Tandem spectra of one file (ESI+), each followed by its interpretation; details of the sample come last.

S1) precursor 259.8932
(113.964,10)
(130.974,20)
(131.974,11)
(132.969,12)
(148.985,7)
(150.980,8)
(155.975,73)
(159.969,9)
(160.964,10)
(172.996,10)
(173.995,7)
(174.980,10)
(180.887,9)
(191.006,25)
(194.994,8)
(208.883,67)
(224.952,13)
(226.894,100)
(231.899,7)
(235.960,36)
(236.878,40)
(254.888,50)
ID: Likely inorganic or metal-containing ion. (p = 0.80). Eluted at 387 s.

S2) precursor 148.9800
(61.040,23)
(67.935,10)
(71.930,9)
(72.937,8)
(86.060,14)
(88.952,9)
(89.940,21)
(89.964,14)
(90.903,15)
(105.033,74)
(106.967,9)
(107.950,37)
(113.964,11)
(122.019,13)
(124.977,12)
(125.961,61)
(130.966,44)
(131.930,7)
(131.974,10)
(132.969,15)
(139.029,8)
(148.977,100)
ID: Likely inorganic or metal-containing ion. (p = 0.80). Eluted at 405 s.

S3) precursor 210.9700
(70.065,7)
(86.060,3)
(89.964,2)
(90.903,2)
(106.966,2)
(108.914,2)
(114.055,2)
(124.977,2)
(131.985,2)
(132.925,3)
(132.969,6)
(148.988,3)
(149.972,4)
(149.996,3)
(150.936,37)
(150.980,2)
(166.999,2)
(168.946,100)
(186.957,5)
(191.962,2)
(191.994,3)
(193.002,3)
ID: Likely inorganic or metal-containing ion. (p = 0.80). Eluted at 405 s.

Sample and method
Mass spectrometer: Q Exactive
Run type: blank
Method: C18 RP-UHPLC positive mode, Q Exactive
Dataset: SEED Grants - - Urine
Accession: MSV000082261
